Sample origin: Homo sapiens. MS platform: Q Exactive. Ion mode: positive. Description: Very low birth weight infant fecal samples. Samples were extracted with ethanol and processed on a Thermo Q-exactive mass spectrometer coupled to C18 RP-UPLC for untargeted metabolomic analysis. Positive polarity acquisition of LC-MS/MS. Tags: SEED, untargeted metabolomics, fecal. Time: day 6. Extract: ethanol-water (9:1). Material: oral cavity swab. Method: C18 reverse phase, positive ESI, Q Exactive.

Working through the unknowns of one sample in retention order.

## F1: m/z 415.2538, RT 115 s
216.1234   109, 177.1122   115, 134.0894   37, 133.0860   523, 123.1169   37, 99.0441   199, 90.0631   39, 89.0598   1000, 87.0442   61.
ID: [M+H]+ of C18H38O10, probably Nonaethylene glycol, OCCOCCOCCOCCOCCOCCOCCOCCOCCO. Class: Organooxygen compounds.
Peaks: 177.1122 C8H17O4+ (piece *CCOCCOCCOCCO); 133.0860 C6H13O3+ (piece *CCOCCOCCO); 99.0441 C5H7O2+; 89.0598 C4H9O2+ (piece *CCOCCO); 87.0442 C4H7O2+
Ranked candidates for C18H38O10 [M+H]+: 0.90 Nonaethylene glycol, OCCOCCOCCOCCOCCOCCOCCOCCOCCO; 0.10 none of these

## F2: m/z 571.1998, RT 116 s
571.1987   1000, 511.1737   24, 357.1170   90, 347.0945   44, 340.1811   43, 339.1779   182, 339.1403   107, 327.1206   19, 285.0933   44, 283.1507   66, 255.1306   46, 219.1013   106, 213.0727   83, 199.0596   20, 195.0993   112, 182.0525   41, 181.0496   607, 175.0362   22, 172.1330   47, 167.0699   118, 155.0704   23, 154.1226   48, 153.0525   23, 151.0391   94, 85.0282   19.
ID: C26H35O14+; most likely C26H34O14 as [M+H]+. No structure assigned. A better scan would help confirm this.
Peaks: 571.1987 C26H35O14+ (precursor); 357.1170 C16H21O9+; 339.1779 C18H27O6+; 285.0933 C20H13O2+; 219.1013 C13H15O3+; 181.0496 C9H9O4+; 167.0699 C9H11O3+; 151.0391 C8H7O3+

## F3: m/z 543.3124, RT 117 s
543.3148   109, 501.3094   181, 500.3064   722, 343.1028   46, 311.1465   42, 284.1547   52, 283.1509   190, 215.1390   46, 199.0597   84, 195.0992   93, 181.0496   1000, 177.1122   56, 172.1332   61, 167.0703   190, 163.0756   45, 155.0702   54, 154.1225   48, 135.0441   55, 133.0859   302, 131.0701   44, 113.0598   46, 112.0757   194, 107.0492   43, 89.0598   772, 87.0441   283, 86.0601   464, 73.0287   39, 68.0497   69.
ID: Neutral losses: HNCO to 500.3064. Small ions: 89.0598 C4H9O2+, 87.0441 C4H7O2+, 86.0601 C4H8NO+, 68.0497 C4H6N+. Ranked ion formulas (unconfirmed): C27H47N2O7S+ 0.16. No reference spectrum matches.

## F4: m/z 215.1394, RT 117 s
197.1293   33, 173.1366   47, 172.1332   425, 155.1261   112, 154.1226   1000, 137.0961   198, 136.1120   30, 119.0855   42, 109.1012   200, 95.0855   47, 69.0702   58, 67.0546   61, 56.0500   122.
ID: [M+H]+ of C10H18N2O3, probably Dethiobiotin, CC1NC(=O)NC1CCCCCC(=O)O.
Peaks: 172.1332 C9H18NO2+ (loss of HNCO); 154.1226 C9H16NO+ (loss of CH3NO2); 137.0961 C9H13O+ (loss of CH6N2O2); 119.0855 C9H11+ (loss of CH8N2O3); 109.1012 C8H13+; 95.0855 C7H11+; 69.0702 C5H9+; 67.0546 C5H7+; 56.0500 C3H6N+
Ranked candidates for C10H18N2O3 [M+H]+: 0.78 Dethiobiotin, CC1NC(=O)NC1CCCCCC(=O)O; 0.22 none of these

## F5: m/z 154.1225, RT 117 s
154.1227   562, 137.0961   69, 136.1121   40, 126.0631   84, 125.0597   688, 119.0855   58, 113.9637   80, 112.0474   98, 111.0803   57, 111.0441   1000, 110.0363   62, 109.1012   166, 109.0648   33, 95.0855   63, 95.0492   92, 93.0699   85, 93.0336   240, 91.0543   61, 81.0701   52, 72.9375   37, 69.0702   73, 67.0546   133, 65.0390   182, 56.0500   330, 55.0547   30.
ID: The ion is C9H16NO+. Much of the strong signal is not assigned to this ion.

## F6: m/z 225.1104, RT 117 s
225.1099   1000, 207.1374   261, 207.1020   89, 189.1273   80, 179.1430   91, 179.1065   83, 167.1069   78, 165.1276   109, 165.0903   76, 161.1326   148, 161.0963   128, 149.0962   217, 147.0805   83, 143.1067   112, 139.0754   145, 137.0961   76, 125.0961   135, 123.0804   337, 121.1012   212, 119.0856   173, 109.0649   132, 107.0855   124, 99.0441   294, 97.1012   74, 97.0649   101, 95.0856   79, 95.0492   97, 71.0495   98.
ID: Neutral losses: C2H4O2 to 165.0903. Small ions: 121.1012 C9H13+, 119.0856 C9H11+, 107.0855 C8H11+, 97.1012 C7H13+, 95.0856 C7H11+. Formula: undetermined. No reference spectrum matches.

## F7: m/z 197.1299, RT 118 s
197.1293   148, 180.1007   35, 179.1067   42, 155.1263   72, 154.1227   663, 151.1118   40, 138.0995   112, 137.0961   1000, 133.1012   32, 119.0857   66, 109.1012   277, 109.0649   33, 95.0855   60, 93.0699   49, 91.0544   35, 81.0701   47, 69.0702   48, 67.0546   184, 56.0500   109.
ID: Ion formula probably C10H17N2O2+. A better scan would help confirm this.
Peaks: 197.1293 C10H17N2O2+ (precursor); 154.1227 C9H16NO+ (loss of HNCO); 137.0961 C9H13O+ (loss of CH4N2O); 119.0857 C9H11+ (loss of CH6N2O2); 109.1012 C8H13+ (loss of C2H4N2O2); 95.0855 C7H11+; 93.0699 C7H9+; 81.0701 C6H9+; 69.0702 C5H9+; 67.0546 C5H7+; 56.0500 C3H6N+

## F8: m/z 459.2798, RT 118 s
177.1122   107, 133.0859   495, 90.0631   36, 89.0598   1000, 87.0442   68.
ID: [M+H]+ of C20H42O11, probably decaethylene glycol, OCCOCCOCCOCCOCCOCCOCCOCCOCCOCCO.
Peaks: 177.1122 C8H17O4+ (piece *CCOCCOCCOCCO); 133.0859 C6H13O3+ (piece *CCOCCOCCO); 89.0598 C4H9O2+ (piece *CCOCCO); 87.0442 C4H7O2+
Ranked candidates for C20H42O11 [M+H]+: 0.78 decaethylene glycol, OCCOCCOCCOCCOCCOCCOCCOCCOCCOCCO; 0.22 none of these

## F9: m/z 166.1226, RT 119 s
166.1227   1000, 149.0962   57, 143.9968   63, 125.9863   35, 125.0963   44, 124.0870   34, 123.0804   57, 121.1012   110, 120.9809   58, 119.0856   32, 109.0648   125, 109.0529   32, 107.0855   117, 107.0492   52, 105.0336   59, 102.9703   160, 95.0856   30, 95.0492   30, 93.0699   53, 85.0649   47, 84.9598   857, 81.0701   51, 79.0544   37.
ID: The ion is C10H16NO+.

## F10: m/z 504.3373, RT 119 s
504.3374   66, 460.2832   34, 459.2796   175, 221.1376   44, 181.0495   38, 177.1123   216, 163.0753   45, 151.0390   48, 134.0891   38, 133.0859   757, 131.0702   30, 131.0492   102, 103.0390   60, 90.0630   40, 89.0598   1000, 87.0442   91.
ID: [M+NH4]+ of C22H46O11; best candidate, uncertain: CCOCCOCCOCCOCCOCCOCCOCCOCCOCCOCCO.
Peaks: 504.3374 C22H50NO11+ (precursor); 459.2796 C20H43O11+ (loss of C2H7N); 221.1376 C10H21O5+; 177.1123 C8H17O4+; 163.0753 C10H11O2+; 151.0390 C8H7O3+; 133.0859 C6H13O3+; 131.0492 C9H7O+; 103.0390 C4H7O3+; 89.0598 C4H9O2+; 87.0442 C4H7O2+
Ranked candidates for C22H46O11 [M+NH4]+: 0.62 CCOCCOCCOCCOCCOCCOCCOCCOCCOCCOCCO; 0.03 OCCOCCOCCOCCOCCCCOCCOCCOCCOCCOCCO; 0.35 none of these

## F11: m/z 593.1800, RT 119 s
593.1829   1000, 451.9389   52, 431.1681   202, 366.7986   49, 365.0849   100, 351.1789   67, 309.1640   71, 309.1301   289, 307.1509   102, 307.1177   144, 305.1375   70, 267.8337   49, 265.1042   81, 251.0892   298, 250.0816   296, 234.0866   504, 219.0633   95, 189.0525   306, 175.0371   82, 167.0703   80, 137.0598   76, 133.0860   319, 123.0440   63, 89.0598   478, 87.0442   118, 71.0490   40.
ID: C26H34NaO14+; most likely C26H34O14 as [M+Na]+. No structure assigned. A better scan would help confirm this.
Peaks: 593.1829 C26H34NaO14+ (precursor); 309.1640 C24H21+; 309.1301 C14H22NaO6+; 307.1509 C15H24NaO5+; 265.1042 C12H18NaO5+; 251.0892 C11H16NaO5+; 250.0816 C11H15NaO5+•; 234.0866 C11H15NaO4+•; 219.0633 C10H12NaO4+; 189.0525 C9H10NaO3+; 175.0371 C8H8NaO3+; 167.0703 C9H11O3+; 137.0598 C8H9O2+; 133.0860 C6H13O3+; 123.0440 C7H7O2+; 89.0598 C4H9O2+; 87.0442 C4H7O2+; 71.0490 C4H7O+
Ranked candidates for C26H34O14 [M+Na]+: 0.11 COc1cc(C(=O)OCC2OC(Oc3c(OC)cc(CC(O)CO)cc3OC)C(O)C(O)C2O)cc(OC)c1O (in silico); 0.89 none of these

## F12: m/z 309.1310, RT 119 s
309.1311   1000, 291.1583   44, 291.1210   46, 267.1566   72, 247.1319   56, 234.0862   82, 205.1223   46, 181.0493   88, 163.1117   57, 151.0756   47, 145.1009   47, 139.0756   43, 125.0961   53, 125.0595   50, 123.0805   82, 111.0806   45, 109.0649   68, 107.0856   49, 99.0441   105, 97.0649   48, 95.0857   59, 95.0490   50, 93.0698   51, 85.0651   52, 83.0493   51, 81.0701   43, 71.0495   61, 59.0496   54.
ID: Ion formula probably C14H22NaO6+. A better scan would help confirm this.
Peaks: 309.1311 C14H22NaO6+ (precursor); 291.1210 C14H20NaO5+ (loss of H2O); 247.1319 C13H20NaO3+ (loss of CH2O3); 234.0862 C11H15NaO4+•; 205.1223 C13H17O2+; 181.0493 C9H9O4+; 163.1117 C11H15O+; 151.0756 C9H11O2+; 145.1009 C11H13+; 139.0756 C8H11O2+; 125.0961 C8H13O+; 125.0595 C7H9O2+; 123.0805 C8H11O+; 111.0806 C7H11O+; 109.0649 C7H9O+; 107.0856 C8H11+; 99.0441 C5H7O2+; 97.0649 C6H9O+; 95.0857 C7H11+; 95.0490 C6H7O+; 93.0698 C7H9+; 85.0651 C5H9O+; 83.0493 C5H7O+; 81.0701 C6H9+; 71.0495 C4H7O+; 59.0496 C3H7O+

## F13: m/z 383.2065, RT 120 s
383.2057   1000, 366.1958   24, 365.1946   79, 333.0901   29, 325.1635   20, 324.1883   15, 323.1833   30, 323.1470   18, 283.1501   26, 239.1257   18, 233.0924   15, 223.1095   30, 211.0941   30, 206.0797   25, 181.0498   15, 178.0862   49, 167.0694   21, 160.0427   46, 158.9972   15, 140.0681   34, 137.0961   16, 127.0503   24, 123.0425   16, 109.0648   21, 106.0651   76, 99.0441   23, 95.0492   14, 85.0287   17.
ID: Ion formula probably C18H32NaO7+. A better scan would help confirm this.
Peaks: 383.2057 C18H32NaO7+ (precursor); 365.1946 C18H30NaO6+ (loss of H2O); 323.1833 C16H28NaO5+ (loss of C2H4O2); 323.1470 C15H24NaO6+ (loss of C3H8O); 283.1501 C13H24NaO5+; 239.1257 C11H20NaO4+; 211.0941 C9H16NaO4+; 181.0498 C9H9O4+; 167.0694 C9H11O3+; 137.0961 C9H13O+; 123.0425 C5H8NaO2+; 109.0648 C7H9O+; 99.0441 C5H7O2+; 95.0492 C6H7O+; 85.0287 C4H5O2+

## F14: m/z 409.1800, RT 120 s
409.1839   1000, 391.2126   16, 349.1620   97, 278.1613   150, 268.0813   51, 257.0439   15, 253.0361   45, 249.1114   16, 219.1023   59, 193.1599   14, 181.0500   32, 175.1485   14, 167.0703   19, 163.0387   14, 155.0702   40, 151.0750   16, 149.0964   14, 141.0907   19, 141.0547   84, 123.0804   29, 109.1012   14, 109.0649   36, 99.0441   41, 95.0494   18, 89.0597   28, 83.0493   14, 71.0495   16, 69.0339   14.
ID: Small ions: 109.1012 C8H13+, 89.0597 C4H9O2+. Formula: undetermined. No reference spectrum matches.

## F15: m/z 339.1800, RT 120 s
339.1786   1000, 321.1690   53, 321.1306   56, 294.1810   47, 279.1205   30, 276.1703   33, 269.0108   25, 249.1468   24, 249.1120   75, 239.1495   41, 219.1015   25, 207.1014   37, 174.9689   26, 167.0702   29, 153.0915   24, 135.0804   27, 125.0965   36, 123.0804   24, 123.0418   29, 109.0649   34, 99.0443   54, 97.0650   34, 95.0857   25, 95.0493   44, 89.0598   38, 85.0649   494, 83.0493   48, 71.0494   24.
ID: Ion formula probably C16H28NaO6+.
Peaks: 339.1786 C16H28NaO6+ (precursor); 321.1690 C16H26NaO5+ (loss of H2O); 279.1205 C13H20NaO5+ (loss of C3H8O); 239.1495 C10H23O6+; 219.1015 C13H15O3+; 167.0702 C9H11O3+; 153.0915 C9H13O2+; 135.0804 C9H11O+; 125.0965 C8H13O+; 123.0804 C8H11O+; 123.0418 C5H8NaO2+; 109.0649 C7H9O+; 99.0443 C5H7O2+; 97.0650 C6H9O+; 95.0857 C7H11+; 95.0493 C6H7O+; 89.0598 C4H9O2+; 85.0649 C5H9O+; 83.0493 C5H7O+; 71.0494 C4H7O+

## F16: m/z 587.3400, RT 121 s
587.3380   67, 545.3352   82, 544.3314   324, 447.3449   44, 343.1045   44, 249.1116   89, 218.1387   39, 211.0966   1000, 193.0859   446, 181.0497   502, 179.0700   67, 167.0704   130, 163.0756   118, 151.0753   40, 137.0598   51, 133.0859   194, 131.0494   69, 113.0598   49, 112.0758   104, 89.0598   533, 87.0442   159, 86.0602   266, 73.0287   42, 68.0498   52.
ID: Small ions: 89.0598 C4H9O2+, 87.0442 C4H7O2+, 86.0602 C4H8NO+, 68.0498 C4H6N+. Formula: undetermined. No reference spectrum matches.

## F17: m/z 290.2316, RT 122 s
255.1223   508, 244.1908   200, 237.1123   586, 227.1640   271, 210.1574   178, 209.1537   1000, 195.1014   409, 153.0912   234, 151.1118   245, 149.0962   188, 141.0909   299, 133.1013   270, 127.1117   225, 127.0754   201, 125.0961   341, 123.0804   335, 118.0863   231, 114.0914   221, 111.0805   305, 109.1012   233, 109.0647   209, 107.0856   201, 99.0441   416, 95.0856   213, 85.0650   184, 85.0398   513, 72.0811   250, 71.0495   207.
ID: Ion formula probably C15H32NO4+. A better scan would help confirm this.
Peaks: 244.1908 C13H26NO3+ (loss of C2H6O); 227.1640 C13H23O3+ (loss of C2H9NO); 209.1537 C13H21O2+ (loss of C2H11NO2); 153.0912 C9H13O2+; 151.1118 C10H15O+; 149.0962 C10H13O+; 141.0909 C8H13O2+; 133.1013 C10H13+; 127.1117 C8H15O+; 127.0754 C7H11O2+; 125.0961 C8H13O+; 123.0804 C8H11O+; 111.0805 C7H11O+; 109.1012 C8H13+; 109.0647 C7H9O+; 107.0856 C8H11+; 99.0441 C5H7O2+; 95.0856 C7H11+; 85.0650 C5H9O+; 71.0495 C4H7O+

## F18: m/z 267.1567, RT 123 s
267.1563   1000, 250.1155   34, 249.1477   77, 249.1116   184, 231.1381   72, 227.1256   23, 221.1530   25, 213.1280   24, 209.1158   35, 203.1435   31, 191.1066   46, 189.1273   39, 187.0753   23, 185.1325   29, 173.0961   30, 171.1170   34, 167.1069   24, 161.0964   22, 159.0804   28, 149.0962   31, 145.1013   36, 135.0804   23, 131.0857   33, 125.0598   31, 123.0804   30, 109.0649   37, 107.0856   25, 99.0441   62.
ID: Neutral losses: H2O to 249.1477. Formula: undetermined. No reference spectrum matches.

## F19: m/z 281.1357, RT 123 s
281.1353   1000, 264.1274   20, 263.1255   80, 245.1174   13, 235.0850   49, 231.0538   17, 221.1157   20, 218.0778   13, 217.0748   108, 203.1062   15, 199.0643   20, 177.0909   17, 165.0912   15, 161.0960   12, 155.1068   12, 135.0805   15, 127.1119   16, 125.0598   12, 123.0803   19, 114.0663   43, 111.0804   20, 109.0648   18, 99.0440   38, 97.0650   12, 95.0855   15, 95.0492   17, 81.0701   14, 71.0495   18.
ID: C13H22NaO5+; most likely C13H22O5 as [M+Na]+. No structure assigned.
Peaks: 281.1353 C13H22NaO5+ (precursor); 263.1255 C13H20NaO4+ (loss of H2O); 221.1157 C11H18NaO3+ (loss of C2H4O2); 203.1062 C13H15O2+ (loss of H7NaO3); 177.0909 C11H13O2+; 165.0912 C10H13O2+; 161.0960 C11H13O+; 155.1068 C9H15O2+; 135.0805 C9H11O+; 127.1119 C8H15O+; 125.0598 C7H9O2+; 123.0803 C8H11O+; 111.0804 C7H11O+; 109.0648 C7H9O+; 99.0440 C5H7O2+; 97.0650 C6H9O+; 95.0855 C7H11+; 95.0492 C6H7O+; 81.0701 C6H9+; 71.0495 C4H7O+
